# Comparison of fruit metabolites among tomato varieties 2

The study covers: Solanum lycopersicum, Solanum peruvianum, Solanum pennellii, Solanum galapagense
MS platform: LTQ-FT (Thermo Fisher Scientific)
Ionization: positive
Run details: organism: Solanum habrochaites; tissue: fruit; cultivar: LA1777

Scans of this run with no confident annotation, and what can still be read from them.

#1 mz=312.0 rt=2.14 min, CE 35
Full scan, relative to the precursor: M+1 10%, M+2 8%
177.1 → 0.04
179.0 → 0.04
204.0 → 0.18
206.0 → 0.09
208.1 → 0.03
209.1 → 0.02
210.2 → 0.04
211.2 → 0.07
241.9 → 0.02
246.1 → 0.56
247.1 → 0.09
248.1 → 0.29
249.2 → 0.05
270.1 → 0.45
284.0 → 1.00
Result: Likely inorganic or metal-containing ion. This scan alone may not settle the call. (p = 0.78)

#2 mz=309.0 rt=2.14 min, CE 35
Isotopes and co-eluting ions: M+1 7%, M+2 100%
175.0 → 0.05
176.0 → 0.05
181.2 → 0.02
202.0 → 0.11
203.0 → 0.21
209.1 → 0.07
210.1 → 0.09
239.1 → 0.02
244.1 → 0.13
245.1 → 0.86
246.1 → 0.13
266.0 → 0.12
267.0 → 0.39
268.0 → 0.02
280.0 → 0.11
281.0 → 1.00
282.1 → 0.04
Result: Likely siloxane background ion. This scan alone may not settle the call. (p = 0.93)

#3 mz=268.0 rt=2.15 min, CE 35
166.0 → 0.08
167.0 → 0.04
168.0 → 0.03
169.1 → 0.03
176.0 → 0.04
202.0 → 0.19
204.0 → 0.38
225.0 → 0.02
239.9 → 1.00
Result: Likely inorganic or metal-containing ion. (p = 0.80)

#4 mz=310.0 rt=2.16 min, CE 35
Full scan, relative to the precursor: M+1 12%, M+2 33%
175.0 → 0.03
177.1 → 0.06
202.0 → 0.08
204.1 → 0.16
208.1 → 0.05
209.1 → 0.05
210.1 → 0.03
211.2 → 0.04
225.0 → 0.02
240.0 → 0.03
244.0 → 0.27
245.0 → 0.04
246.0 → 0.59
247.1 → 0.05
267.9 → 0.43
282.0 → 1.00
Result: Likely inorganic or metal-containing ion. This scan alone may not settle the call. (p = 0.78)

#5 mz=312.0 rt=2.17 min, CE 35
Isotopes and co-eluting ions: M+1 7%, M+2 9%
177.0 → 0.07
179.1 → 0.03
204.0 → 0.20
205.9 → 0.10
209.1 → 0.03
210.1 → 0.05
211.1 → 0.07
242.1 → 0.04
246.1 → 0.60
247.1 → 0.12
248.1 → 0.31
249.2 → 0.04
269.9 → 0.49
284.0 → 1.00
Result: Likely inorganic or metal-containing ion. This scan alone may not settle the call. (p = 0.78)

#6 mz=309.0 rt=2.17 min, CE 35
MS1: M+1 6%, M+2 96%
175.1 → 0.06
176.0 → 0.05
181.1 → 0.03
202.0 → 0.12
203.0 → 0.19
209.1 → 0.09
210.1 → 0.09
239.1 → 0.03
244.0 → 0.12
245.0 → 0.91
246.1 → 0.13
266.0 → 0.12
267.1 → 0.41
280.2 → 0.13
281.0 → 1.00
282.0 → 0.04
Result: Likely siloxane background ion. This scan alone may not settle the call. (p = 0.93)

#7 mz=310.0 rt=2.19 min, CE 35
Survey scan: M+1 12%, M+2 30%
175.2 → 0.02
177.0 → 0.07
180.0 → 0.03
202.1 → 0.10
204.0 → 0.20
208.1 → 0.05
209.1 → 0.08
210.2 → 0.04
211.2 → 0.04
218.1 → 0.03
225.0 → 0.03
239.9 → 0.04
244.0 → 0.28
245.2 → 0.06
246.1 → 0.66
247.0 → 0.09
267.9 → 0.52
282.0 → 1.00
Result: Likely inorganic or metal-containing ion. This scan alone may not settle the call. (p = 0.78)

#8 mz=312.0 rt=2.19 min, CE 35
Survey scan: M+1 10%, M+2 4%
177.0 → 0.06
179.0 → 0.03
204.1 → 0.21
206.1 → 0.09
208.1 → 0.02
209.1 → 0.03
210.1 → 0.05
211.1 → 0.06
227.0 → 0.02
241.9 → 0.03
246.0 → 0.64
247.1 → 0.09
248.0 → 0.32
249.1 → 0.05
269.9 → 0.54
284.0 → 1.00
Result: Likely inorganic or metal-containing ion. This scan alone may not settle the call. (p = 0.78)

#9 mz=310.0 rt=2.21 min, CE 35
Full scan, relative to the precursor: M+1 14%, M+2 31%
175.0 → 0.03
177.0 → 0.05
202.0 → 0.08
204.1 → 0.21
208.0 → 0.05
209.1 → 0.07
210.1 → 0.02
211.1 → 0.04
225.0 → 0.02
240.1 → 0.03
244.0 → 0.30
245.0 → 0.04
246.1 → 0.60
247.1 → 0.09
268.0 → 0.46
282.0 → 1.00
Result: Likely inorganic or metal-containing ion. This scan alone may not settle the call. (p = 0.78)

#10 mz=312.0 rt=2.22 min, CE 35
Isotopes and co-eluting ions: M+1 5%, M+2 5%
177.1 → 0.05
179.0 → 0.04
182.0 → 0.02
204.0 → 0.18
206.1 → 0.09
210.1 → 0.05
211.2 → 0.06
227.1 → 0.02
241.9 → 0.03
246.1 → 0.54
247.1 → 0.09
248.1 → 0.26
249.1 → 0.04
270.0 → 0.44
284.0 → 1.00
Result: Likely inorganic or metal-containing ion. This scan alone may not settle the call. (p = 0.78)

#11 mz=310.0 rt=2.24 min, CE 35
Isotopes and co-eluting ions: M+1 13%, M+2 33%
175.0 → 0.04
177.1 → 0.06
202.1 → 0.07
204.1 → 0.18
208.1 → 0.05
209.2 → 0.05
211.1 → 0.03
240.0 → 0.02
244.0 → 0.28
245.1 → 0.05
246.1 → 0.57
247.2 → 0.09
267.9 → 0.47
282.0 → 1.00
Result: Likely inorganic or metal-containing ion. This scan alone may not settle the call. (p = 0.78)

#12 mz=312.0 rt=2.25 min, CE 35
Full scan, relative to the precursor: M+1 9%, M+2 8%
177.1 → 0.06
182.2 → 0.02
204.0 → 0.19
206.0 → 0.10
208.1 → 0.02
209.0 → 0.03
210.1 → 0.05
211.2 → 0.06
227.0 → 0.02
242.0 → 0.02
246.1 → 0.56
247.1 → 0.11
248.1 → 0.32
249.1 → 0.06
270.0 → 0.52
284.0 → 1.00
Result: Likely inorganic or metal-containing ion. This scan alone may not settle the call. (p = 0.78)

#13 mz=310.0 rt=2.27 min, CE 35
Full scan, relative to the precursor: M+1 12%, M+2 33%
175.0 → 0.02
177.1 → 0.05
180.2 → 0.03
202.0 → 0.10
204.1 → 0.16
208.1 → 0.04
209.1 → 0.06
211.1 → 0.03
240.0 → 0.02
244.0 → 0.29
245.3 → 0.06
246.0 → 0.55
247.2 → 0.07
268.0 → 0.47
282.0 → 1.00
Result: Likely inorganic or metal-containing ion. This scan alone may not settle the call. (p = 0.78)

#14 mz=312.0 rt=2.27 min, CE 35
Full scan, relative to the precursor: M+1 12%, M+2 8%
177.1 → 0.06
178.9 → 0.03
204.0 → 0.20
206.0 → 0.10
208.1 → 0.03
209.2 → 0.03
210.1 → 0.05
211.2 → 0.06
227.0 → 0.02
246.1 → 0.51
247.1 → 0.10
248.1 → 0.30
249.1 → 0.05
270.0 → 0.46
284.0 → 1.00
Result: Likely inorganic or metal-containing ion. This scan alone may not settle the call. (p = 0.78)

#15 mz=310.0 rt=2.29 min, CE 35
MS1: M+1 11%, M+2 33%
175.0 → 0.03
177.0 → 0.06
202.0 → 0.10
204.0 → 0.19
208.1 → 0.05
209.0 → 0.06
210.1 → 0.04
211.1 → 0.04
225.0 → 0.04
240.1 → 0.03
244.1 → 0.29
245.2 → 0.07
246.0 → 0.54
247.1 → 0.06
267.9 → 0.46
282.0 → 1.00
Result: Likely inorganic or metal-containing ion. This scan alone may not settle the call. (p = 0.78)

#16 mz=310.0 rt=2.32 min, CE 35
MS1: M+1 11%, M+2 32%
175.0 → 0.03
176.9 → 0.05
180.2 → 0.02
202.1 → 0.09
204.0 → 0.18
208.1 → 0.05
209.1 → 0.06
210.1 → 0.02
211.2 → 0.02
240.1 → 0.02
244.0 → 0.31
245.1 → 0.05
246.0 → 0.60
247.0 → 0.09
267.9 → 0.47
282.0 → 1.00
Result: Likely inorganic or metal-containing ion. This scan alone may not settle the call. (p = 0.78)
